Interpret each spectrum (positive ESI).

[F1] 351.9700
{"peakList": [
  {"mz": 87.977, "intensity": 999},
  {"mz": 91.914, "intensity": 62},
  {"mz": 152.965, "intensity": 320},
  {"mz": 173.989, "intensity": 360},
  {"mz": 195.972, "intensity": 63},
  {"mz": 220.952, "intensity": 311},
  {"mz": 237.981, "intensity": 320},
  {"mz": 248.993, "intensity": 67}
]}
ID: Likely inorganic or metal-containing ion. Retention time: 809 s.

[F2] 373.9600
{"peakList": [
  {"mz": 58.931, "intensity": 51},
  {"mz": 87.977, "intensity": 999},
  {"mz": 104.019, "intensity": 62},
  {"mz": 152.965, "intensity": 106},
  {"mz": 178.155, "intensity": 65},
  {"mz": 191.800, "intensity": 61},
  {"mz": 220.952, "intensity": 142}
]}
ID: Likely inorganic or metal-containing ion. Retention time: 810 s.

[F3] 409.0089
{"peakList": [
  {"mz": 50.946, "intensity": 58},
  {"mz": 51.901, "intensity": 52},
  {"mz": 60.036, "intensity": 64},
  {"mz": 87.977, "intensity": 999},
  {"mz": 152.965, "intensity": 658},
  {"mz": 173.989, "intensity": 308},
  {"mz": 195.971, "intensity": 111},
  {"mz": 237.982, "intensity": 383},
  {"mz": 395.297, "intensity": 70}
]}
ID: Likely inorganic or metal-containing ion. Retention time: 823 s.

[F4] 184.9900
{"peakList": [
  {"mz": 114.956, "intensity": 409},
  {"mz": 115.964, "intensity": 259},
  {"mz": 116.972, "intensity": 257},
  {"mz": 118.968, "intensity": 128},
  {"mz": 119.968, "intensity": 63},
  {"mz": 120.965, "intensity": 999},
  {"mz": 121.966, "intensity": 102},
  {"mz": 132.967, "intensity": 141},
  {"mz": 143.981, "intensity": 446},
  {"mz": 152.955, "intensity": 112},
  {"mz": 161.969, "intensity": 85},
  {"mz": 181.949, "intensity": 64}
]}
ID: Likely inorganic or metal-containing ion. Retention time: 828 s.

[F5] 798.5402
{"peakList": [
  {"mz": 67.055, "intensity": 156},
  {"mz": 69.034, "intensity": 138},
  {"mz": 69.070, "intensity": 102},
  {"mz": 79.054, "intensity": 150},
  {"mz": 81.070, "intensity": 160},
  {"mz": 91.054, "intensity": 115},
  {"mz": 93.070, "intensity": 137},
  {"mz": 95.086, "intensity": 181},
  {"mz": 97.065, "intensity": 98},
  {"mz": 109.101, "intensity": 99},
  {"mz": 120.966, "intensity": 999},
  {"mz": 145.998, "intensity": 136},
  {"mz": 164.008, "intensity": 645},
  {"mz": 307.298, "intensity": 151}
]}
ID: The ion is C45H78NNaO7P+. This ion alone may not settle the call. Retention time: 842 s.
Peak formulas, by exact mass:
- 164.008: C2H8NNaO4P+
- 145.998: C2H6NNaO3P+
- 109.101: C8H13+
- 97.065: C6H9O+
- 95.086: C7H11+
- 93.070: C7H9+
- 91.054: C7H7+
- 81.070: C6H9+
- 79.054: C6H7+
- 69.070: C5H9+
- 69.034: C4H5O+
- 67.055: C5H7+

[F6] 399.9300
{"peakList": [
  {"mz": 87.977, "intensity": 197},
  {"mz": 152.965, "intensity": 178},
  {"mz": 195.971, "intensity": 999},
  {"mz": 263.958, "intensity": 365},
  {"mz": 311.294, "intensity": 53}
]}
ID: Likely inorganic or metal-containing ion. Retention time: 843 s.

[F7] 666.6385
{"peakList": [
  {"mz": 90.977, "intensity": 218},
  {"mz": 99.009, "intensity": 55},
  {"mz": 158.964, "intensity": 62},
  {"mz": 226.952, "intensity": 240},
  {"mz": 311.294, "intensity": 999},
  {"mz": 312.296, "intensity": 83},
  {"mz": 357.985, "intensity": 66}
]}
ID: Tentatively dimethylbis[2-(octadecanoyloxy)ethyl]azanium, CCCCCCCCCCCCCCCCCC(=O)OCC[N+](C)(C)CCOC(=O)CCCCCCCCCCCCCCCCC or a related isomer (C42H84NO4, [M]+). Retention time: 844 s.
Peak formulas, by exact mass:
- 311.294: C20H39O2+
Possible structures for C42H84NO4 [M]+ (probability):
- dimethylbis[2-(octadecanoyloxy)ethyl]azanium, CCCCCCCCCCCCCCCCCC(=O)OCC[N+](C)(C)CCOC(=O)CCCCCCCCCCCCCCCCC, p=0.53
- something else, p=0.47

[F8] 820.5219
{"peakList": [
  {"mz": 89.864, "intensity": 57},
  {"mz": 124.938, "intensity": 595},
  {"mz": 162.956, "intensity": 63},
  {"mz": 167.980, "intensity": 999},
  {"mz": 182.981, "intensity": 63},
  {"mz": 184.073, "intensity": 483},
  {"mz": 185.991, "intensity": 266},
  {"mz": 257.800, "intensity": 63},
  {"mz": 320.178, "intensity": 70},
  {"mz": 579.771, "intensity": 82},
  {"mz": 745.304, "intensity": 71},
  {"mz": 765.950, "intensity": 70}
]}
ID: Tentative composition C42H81KNNaO8P+. This ion alone may not settle the call. Retention time: 851 s.

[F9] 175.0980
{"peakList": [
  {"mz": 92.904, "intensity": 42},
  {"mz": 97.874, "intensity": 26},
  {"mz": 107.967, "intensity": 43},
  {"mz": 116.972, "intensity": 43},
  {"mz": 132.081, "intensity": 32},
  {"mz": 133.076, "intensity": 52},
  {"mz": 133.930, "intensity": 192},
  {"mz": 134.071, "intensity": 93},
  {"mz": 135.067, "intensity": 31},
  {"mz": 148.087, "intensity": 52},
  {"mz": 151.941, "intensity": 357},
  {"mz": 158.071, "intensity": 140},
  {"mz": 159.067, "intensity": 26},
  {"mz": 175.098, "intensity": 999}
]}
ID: The ion is C9H11N4+. A better scan would help confirm this. Retention time: 855 s.

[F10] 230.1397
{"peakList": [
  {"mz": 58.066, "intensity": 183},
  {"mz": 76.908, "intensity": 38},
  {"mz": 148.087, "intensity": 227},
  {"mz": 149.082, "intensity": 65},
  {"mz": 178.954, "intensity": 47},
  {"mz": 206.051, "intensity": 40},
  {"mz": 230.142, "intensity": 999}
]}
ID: Likely formula C12H15N5 ([M+H]+, ion C12H16N5+). A better scan would help confirm this. Retention time: 862 s.
Peak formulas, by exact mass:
- 230.142: C12H16N5+ precursor
- 149.082: C7H9N4+ (C5H7N lost)
- 148.087: C8H10N3+ (C4H6N2 lost)
- 58.066: C3H8N+

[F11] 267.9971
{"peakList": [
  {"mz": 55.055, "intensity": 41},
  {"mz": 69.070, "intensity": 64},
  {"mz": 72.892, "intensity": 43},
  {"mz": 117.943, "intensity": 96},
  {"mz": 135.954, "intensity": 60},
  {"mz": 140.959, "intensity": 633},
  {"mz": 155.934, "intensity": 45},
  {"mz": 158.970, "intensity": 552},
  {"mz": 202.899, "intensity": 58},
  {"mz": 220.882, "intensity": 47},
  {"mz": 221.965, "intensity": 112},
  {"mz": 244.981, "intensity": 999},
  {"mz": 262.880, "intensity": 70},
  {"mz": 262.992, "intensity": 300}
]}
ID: Likely inorganic or metal-containing ion. Retention time: 869 s.

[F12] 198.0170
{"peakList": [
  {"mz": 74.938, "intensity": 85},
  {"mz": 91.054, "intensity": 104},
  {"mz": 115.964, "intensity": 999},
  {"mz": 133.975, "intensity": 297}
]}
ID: Likely inorganic or metal-containing ion. Retention time: 874 s.

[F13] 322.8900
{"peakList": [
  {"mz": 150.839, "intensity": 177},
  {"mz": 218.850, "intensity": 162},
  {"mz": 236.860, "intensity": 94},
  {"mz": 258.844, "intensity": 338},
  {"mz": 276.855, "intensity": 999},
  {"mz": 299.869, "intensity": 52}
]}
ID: Likely inorganic or metal-containing ion. Retention time: 876 s.

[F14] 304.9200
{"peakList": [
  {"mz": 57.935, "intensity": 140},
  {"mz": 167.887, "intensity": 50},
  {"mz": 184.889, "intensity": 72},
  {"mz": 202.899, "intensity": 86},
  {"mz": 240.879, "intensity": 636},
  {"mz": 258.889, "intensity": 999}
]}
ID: Likely inorganic or metal-containing ion. Retention time: 877 s.

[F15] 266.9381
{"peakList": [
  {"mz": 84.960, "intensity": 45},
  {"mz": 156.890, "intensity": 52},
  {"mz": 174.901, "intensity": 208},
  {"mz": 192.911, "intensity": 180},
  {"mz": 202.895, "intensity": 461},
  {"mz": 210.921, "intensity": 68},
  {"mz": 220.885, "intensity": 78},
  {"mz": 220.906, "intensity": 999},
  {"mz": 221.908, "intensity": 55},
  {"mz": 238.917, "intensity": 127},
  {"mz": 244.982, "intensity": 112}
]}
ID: Likely inorganic or metal-containing ion. Retention time: 895 s.

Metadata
Instrument: Q Exactive
Study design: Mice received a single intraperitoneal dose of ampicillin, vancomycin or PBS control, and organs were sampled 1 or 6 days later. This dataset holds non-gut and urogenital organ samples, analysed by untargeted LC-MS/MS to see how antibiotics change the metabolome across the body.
This injection: run type: blank
Title: ABX 3D Mouse Plates 22-28
